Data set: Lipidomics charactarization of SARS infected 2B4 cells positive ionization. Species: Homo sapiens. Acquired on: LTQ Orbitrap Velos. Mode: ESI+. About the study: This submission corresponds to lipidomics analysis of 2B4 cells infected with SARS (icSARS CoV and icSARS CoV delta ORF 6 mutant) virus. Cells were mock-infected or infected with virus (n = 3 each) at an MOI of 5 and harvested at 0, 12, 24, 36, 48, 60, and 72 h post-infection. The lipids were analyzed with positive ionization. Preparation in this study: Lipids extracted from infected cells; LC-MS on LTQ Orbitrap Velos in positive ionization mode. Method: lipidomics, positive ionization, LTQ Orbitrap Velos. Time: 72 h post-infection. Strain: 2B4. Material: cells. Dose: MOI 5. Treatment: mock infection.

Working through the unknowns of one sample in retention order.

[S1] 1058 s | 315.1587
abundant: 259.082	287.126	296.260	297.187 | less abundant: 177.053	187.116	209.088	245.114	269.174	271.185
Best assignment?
Ion formula probably C19H23O4+. This scan alone may not settle the call.

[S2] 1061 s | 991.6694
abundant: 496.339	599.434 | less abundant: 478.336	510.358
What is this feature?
Ion formula probably C48H101N2O14P2+. Class: Glycerophospholipids. Confidence 0.82.

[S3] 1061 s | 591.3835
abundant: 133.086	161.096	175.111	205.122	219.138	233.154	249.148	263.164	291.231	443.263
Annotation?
Ranked ion formulas (unconfirmed): C29H55N2O10+ (score 0.28, explains 100%). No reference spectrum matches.

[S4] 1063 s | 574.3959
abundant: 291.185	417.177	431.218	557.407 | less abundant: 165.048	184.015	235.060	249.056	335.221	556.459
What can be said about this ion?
The ion is C30H56NO9+. This scan alone may not settle the call. Much of the strong signal is not assigned to this ion.

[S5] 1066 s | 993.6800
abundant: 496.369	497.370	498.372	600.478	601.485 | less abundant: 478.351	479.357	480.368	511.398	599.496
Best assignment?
Ion formula probably C48H101N2O14P2+. What was isolated is the M+2 isotope of that ion. Confidence 0.61.

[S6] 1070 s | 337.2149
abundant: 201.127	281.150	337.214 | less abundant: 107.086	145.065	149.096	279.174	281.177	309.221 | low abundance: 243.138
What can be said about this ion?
Mass differences fit CO to 309.221. Low-mass fragments fit 149.096 C10H13O+, 107.086 C8H11+. Formula: undetermined. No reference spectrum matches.

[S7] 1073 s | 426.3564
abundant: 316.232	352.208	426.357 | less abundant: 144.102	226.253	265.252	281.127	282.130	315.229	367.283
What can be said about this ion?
Mass differences fit C3H9N to 367.283. The ion is C25H48NO4+.

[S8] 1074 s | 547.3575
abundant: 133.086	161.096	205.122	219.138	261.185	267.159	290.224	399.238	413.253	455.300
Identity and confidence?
Low-mass fragments fit 133.086 C6H13O3+. Ranked ion formulas (unconfirmed): C27H51N2O9+ (score 0.32, explains 95%). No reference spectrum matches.
